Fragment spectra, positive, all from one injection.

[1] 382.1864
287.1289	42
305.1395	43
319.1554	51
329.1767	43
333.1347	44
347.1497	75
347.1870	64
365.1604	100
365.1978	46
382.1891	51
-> Neutral losses: NH3 to 365.1604, H2O + NH3 to 347.1497. RT 375 s.

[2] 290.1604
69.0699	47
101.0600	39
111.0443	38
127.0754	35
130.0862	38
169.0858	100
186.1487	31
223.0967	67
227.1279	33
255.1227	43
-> Ion formula probably C13H24NO6+. This spectrum alone may not be enough to confirm it. RT 312 s.
Assigned peaks: 69.0699 = C5H9+ | 101.0600 = C5H9O2+ | 111.0443 = C6H7O2+ | 127.0754 = C7H11O2+ | 169.0858 = C9H13O3+ | 186.1487 = C10H20NO2+ | 223.0967 = C12H15O4+ (CH9NO2 lost) | 227.1279 = C12H19O4+ (CH5NO2 lost) | 255.1227 = C13H19O5+ (H2O + NH3 lost)

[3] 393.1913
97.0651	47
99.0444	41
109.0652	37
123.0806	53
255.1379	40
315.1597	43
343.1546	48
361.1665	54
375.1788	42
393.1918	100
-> Composition C21H29O7+; not identified further. RT 416 s.
Assigned peaks: 97.0651 = C6H9O+ | 99.0444 = C5H7O2+ | 109.0652 = C7H9O+ | 255.1379 = C17H19O2+ | 315.1597 = C19H23O4+ (C2H6O3 lost) | 343.1546 = C20H23O5+ (CH6O2 lost) | 393.1918 = C21H29O7+ (precursor)

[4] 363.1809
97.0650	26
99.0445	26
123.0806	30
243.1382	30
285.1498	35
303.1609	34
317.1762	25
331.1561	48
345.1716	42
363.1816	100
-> C20H27O6+; most likely C20H26O6 as [M+H]+. No structure assigned. RT 394 s.
Assigned peaks: 97.0650 = C6H9O+ | 99.0445 = C5H7O2+ | 243.1382 = C16H19O2+ | 363.1816 = C20H27O6+ (precursor)

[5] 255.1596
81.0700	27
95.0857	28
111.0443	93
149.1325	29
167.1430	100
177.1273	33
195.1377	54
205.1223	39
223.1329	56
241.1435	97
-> C14H23O4+; most likely C14H22O4 as [M+H]+. No structure assigned. RT 517 s.
Assigned peaks: 81.0700 = C6H9+ | 95.0857 = C7H11+ | 111.0443 = C6H7O2+ | 149.1325 = C11H17+ | 167.1430 = C11H19O+ (C3H4O3 lost) | 177.1273 = C12H17O+ (C2H6O3 lost) | 195.1377 = C12H19O2+ (C2H4O2 lost) | 205.1223 = C13H17O2+ (CH6O2 lost) | 223.1329 = C13H19O3+ (CH4O lost) | 241.1435 = C13H21O4+ (CH2 lost)

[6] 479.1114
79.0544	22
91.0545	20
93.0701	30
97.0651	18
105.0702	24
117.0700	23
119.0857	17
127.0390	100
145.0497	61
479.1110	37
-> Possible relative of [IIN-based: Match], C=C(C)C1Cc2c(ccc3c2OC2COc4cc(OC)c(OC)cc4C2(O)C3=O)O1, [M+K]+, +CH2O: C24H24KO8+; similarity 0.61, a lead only. Formula candidates: C22H24O10P+ (score 0.16, explains 100%); C29H19O7+ (score 0.09, explains 100%). By mass alone: 145.0497 C6H9O4+, 127.0390 C6H7O3+, 119.0857 C9H11+, 117.0700 C9H9+, 105.0702 C8H9+, 97.0651 C6H9O+, 93.0701 C7H9+, 91.0545 C7H7+, 79.0544 C6H7+. Often a marker: 91.0545 (benzyl or tropylium); isomers are possible. RT 407 s.

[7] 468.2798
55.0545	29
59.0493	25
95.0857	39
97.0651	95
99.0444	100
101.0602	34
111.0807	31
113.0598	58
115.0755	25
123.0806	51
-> Ion formula probably C21H42NO10+. This ion alone may not settle the call. RT 506 s.
Assigned peaks: 55.0545 = C4H7+ | 59.0493 = C3H7O+ | 95.0857 = C7H11+ | 97.0651 = C6H9O+ | 99.0444 = C5H7O2+ | 101.0602 = C5H9O2+ | 111.0807 = C7H11O+ | 113.0598 = C6H9O2+ | 115.0755 = C6H11O2+

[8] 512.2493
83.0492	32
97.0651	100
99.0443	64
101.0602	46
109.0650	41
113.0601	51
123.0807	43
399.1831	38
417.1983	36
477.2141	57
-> Ion formula probably C25H38NO10+. RT 411 s.
Assigned peaks: 83.0492 = C5H7O+ | 97.0651 = C6H9O+ | 99.0443 = C5H7O2+ | 101.0602 = C5H9O2+ | 109.0650 = C7H9O+ | 113.0601 = C6H9O2+ | 417.1983 = C19H31NO9+•

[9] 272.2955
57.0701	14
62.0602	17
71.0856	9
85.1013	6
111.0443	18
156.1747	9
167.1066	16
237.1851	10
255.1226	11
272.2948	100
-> Composition C17H38NO+; not identified further. This scan alone may not settle the call. RT 496 s.

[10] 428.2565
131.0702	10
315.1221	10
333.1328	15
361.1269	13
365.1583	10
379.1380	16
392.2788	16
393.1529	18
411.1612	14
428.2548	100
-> Neutral losses: HCl to 392.2788. By mass alone: 131.0702 C6H11O3+. RT 344 s.

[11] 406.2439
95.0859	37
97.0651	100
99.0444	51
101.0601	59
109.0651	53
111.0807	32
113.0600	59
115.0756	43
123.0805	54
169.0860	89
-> C19H36NO8+; most likely C19H32O8 as [M+NH4]+. No structure assigned. RT 539 s.
Assigned peaks: 95.0859 = C7H11+ | 97.0651 = C6H9O+ | 99.0444 = C5H7O2+ | 101.0601 = C5H9O2+ | 109.0651 = C7H9O+ | 111.0807 = C7H11O+ | 113.0600 = C6H9O2+ | 115.0756 = C6H11O2+ | 169.0860 = C9H13O3+

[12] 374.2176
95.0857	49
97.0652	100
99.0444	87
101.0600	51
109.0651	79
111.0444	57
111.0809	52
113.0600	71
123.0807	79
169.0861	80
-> C18H32NO7+; most likely C18H28O7 as [M+NH4]+. No structure assigned. RT 450 s.
Assigned peaks: 95.0857 = C7H11+ | 97.0652 = C6H9O+ | 99.0444 = C5H7O2+ | 101.0600 = C5H9O2+ | 109.0651 = C7H9O+ | 111.0444 = C6H7O2+ | 111.0809 = C7H11O+ | 113.0600 = C6H9O2+ | 169.0861 = C9H13O3+

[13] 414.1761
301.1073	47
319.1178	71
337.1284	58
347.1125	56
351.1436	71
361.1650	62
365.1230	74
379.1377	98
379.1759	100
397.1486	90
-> C19H28NO9+; most likely C19H24O9 as [M+NH4]+. No structure assigned. RT 322 s.
Assigned peaks: 301.1073 = C17H17O5+ | 319.1178 = C17H19O6+ (C2H9NO3 lost) | 337.1284 = C17H21O7+ (C2H7NO2 lost) | 347.1125 = C18H19O7+ (CH9NO2 lost) | 351.1436 = C18H23O7+ (CH5NO2 lost) | 365.1230 = C18H21O8+ (CH7NO lost) | 379.1377 = C19H23O8+ (H2O + NH3 lost) | 397.1486 = C19H25O9+ (NH3 lost)

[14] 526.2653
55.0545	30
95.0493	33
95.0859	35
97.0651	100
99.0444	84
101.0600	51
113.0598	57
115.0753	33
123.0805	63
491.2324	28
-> Ion formula probably C26H40NO10+. RT 460 s.
Assigned peaks: 55.0545 = C4H7+ | 95.0493 = C6H7O+ | 95.0859 = C7H11+ | 97.0651 = C6H9O+ | 99.0444 = C5H7O2+ | 101.0600 = C5H9O2+ | 113.0598 = C6H9O2+ | 115.0753 = C6H11O2+

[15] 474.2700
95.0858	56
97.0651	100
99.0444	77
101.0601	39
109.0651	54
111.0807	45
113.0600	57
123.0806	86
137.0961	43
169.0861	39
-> Formula candidates: C23H40NO9+ (score 0.81, explains 100%). The first would be C23H36O9 as [M+NH4]+. If C23H40NO9+: assigned ions: 169.0861 C9H13O3+, 113.0600 C6H9O2+, 111.0807 C7H11O+, 109.0651 C7H9O+, 101.0601 C5H9O2+, 99.0444 C5H7O2+, 97.0651 C6H9O+, 95.0858 C7H11+. RT 506 s.

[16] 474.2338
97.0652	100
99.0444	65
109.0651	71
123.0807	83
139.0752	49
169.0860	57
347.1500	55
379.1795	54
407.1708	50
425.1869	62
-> Ion formula probably C22H36NO10+. RT 430 s.
Assigned peaks: 97.0652 = C6H9O+ | 99.0444 = C5H7O2+ | 109.0651 = C7H9O+ | 139.0752 = C8H11O2+ | 169.0860 = C9H13O3+ | 347.1500 = C19H23O6+ | 407.1708 = C21H27O8+ (CH9NO2 lost)

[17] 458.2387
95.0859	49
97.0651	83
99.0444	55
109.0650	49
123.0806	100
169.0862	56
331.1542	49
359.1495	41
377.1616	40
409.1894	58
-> Ion formula probably C22H36NO9+. This ion alone may not settle the call. RT 472 s.
Assigned peaks: 95.0859 = C7H11+ | 97.0651 = C6H9O+ | 99.0444 = C5H7O2+ | 109.0650 = C7H9O+ | 169.0862 = C9H13O3+ | 331.1542 = C19H23O5+ | 359.1495 = C20H23O6+ (C2H13NO3 lost)

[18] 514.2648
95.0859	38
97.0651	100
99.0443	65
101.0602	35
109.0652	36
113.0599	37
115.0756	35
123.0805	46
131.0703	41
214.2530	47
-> Ion formula probably C25H40NO10+. RT 477 s.
Assigned peaks: 95.0859 = C7H11+ | 97.0651 = C6H9O+ | 99.0443 = C5H7O2+ | 101.0602 = C5H9O2+ | 109.0652 = C7H9O+ | 113.0599 = C6H9O2+ | 115.0756 = C6H11O2+ | 131.0703 = C6H11O3+ | 214.2530 = C14H32N+

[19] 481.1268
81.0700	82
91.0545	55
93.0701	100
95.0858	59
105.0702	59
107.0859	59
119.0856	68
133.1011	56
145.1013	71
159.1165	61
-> Formula candidates: C27H22NaO7+ (score 0.13, explains 95%). By mass alone: 159.1165 C12H15+, 145.1013 C11H13+, 133.1011 C10H13+, 119.0856 C9H11+, 107.0859 C8H11+, 105.0702 C8H9+, 95.0858 C7H11+, 93.0701 C7H9+, 91.0545 C7H7+, 81.0700 C6H9+. Often a marker: 91.0545 (benzyl or tropylium); isomers are possible. RT 413 s.

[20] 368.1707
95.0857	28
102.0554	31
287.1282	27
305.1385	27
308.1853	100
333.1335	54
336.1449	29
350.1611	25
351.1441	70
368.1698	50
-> Composition C18H26NO7+; not identified further. This scan alone may not settle the call. RT 293 s.
Assigned peaks: 95.0857 = C7H11+ | 287.1282 = C17H19O4+ (CH7NO3 lost) | 305.1385 = C17H21O5+ (CH5NO2 lost) | 333.1335 = C18H21O6+ (H2O + NH3 lost) | 336.1449 = C17H22NO6+ (CH4O lost) | 350.1611 = C18H24NO6+ (H2O lost) | 351.1441 = C18H23O7+ (NH3 lost) | 368.1698 = C18H26NO7+ (precursor)

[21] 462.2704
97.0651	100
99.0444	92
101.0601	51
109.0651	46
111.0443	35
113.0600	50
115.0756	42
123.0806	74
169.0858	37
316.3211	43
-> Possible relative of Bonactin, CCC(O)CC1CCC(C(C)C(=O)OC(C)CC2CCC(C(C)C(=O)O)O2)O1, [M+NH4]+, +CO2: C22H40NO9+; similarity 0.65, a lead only. Formula candidates: C22H40NO9+ (score 0.83, explains 95%). The first would be C22H36O9 as [M+NH4]+. If C22H40NO9+: fragments: 169.0858 C9H13O3+, 115.0756 C6H11O2+, 113.0600 C6H9O2+, 111.0443 C6H7O2+, 109.0651 C7H9O+, 101.0601 C5H9O2+, 99.0444 C5H7O2+, 97.0651 C6H9O+. RT 477 s.

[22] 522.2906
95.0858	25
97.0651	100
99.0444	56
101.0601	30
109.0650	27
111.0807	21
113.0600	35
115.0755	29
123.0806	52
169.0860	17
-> Formula candidates: C24H44NO11+ (score 0.60, explains 100%); C28H44NO6S+ (score 0.16, explains 100%). If C24H44NO11+: peaks explained: 169.0860 C9H13O3+, 115.0755 C6H11O2+, 113.0600 C6H9O2+, 111.0807 C7H11O+, 109.0650 C7H9O+, 101.0601 C5H9O2+, 99.0444 C5H7O2+, 97.0651 C6H9O+, 95.0858 C7H11+. RT 494 s.

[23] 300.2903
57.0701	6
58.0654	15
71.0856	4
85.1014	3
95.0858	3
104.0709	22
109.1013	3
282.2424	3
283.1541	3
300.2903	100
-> C18H38NO2+; most likely C18H37NO2 as [M+H]+. No structure assigned. RT 526 s.
Assigned peaks: 57.0701 = C4H9+ | 58.0654 = C3H8N+ | 71.0856 = C5H11+ | 85.1014 = C6H13+ | 95.0858 = C7H11+ | 104.0709 = C4H10NO2+ | 109.1013 = C8H13+ | 300.2903 = C18H38NO2+ (precursor)

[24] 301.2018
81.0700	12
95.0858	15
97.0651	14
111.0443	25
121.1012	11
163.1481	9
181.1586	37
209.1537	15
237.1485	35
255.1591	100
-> C16H29O5+; most likely C16H28O5 as [M+H]+. No structure assigned. RT 543 s.
Assigned peaks: 81.0700 = C6H9+ | 95.0858 = C7H11+ | 97.0651 = C6H9O+ | 111.0443 = C6H7O2+ | 163.1481 = C12H19+ | 181.1586 = C12H21O+ | 209.1537 = C13H21O2+ (C3H8O3 lost) | 237.1485 = C14H21O3+ (C2H8O2 lost) | 255.1591 = C14H23O4+ (C2H6O lost)

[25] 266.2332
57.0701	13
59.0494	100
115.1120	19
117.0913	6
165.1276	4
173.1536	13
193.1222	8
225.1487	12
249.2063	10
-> [M+NH4]+ of C13H28O4; a weak lead is Tri(propylene glycol) butyl ether, CCCCOCC(C)OCC(C)OCC(C)O or something close to it. Class: Organooxygen compounds. RT 443 s.
Assigned peaks: 57.0701 = C4H9+ | 59.0494 = C3H7O+ | 115.1120 = C7H15O+ | 117.0913 = C6H13O2+ | 173.1536 = C10H21O2+ (C3H11NO2 lost) | 249.2063 = C13H29O4+ (NH3 lost)
Chance of each structure for C13H28O4 [M+NH4]+: Tri(propylene glycol) butyl ether, CCCCOCC(C)OCC(C)OCC(C)O 0.37 | 3-[3-(3-butoxypropoxy)propoxy]propan-1-ol, CCCCOCCCOCCCOCCCO 0.14 | none of these 0.49

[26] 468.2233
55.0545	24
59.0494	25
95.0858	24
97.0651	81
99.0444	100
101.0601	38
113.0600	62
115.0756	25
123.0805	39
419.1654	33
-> Ion formula probably C23H34NO9+. This ion alone may not settle the call. RT 457 s.
Assigned peaks: 55.0545 = C4H7+ | 59.0494 = C3H7O+ | 95.0858 = C7H11+ | 97.0651 = C6H9O+ | 99.0444 = C5H7O2+ | 101.0601 = C5H9O2+ | 113.0600 = C6H9O2+ | 115.0756 = C6H11O2+

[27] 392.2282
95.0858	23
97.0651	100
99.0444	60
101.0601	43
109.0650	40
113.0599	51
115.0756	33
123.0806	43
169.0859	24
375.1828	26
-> Ion formula probably C18H34NO8+. RT 382 s.
Assigned peaks: 95.0858 = C7H11+ | 97.0651 = C6H9O+ | 99.0444 = C5H7O2+ | 101.0601 = C5H9O2+ | 109.0650 = C7H9O+ | 113.0599 = C6H9O2+ | 115.0756 = C6H11O2+ | 169.0859 = C9H13O3+

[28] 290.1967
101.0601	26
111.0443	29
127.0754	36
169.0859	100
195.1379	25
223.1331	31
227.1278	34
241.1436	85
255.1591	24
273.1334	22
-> Ion formula probably C14H28NO5+. RT 421 s.
Assigned peaks: 101.0601 = C5H9O2+ | 111.0443 = C6H7O2+ | 127.0754 = C7H11O2+ | 195.1379 = C12H19O2+ (C2H9NO3 lost) | 223.1331 = C13H19O3+ (CH9NO2 lost) | 227.1278 = C12H19O4+ (C2H9NO lost) | 241.1436 = C13H21O4+ (CH7NO lost) | 255.1591 = C14H23O4+ (H2O + NH3 lost)

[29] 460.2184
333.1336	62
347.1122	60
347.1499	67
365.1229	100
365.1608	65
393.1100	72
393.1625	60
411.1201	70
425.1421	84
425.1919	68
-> Reads as calcium adduct ion (CaC18H39NO8Na+). RT 314 s.

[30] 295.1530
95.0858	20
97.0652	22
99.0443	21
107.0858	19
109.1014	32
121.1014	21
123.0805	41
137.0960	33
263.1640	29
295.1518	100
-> C14H24NaO5+; most likely C14H24O5 as [M+Na]+. No structure assigned. This ion alone may not settle the call. RT 484 s.
Assigned peaks: 95.0858 = C7H11+ | 97.0652 = C6H9O+ | 99.0443 = C5H7O2+ | 107.0858 = C8H11+ | 109.1014 = C8H13+ | 295.1518 = C14H24NaO5+ (precursor)

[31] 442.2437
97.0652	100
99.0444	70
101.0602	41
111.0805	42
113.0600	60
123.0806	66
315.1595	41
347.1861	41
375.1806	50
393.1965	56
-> Ion formula probably C22H36NO8+. RT 478 s.
Assigned peaks: 97.0652 = C6H9O+ | 99.0444 = C5H7O2+ | 101.0602 = C5H9O2+ | 111.0805 = C7H11O+ | 113.0600 = C6H9O2+ | 315.1595 = C19H23O4+ | 347.1861 = C20H27O5+ (C2H9NO3 lost) | 375.1806 = C21H27O6+ (CH9NO2 lost)

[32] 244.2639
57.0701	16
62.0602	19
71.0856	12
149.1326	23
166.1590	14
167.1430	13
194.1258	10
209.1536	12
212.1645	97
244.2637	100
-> Composition C15H34NO+; not identified further. Some main peaks are unassigned, so the spectrum may be mixed. RT 441 s.

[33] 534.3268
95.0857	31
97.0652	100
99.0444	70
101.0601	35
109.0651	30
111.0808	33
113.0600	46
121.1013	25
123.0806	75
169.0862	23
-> Formula candidates: C26H48NO10+ (score 0.41, explains 100%). By mass alone: 169.0862 C9H13O3+, 113.0600 C6H9O2+, 111.0808 C7H11O+, 109.0651 C7H9O+, 101.0601 C5H9O2+, 99.0444 C5H7O2+, 97.0652 C6H9O+, 95.0857 C7H11+. RT 538 s.

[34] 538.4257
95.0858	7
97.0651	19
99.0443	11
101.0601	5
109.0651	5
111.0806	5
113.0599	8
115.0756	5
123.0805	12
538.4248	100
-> Formula candidates: C35H56NO3+ (score 0.86, explains 96%). If C35H56NO3+: fragment formulas: 115.0756 C6H11O2+, 113.0599 C6H9O2+, 111.0806 C7H11O+, 109.0651 C7H9O+, 101.0601 C5H9O2+, 99.0443 C5H7O2+, 97.0651 C6H9O+, 95.0858 C7H11+. RT 507 s.

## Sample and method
Listed for the study as a whole: environmental samples, Synechococcus
Instrument: Q Exactive
Run details: material: marine DOM extract only; method: positive mode, Q Exactive, MS2 DDA
Title: DOM LCMS Interlab Ring Trial - Lab 2
MassIVE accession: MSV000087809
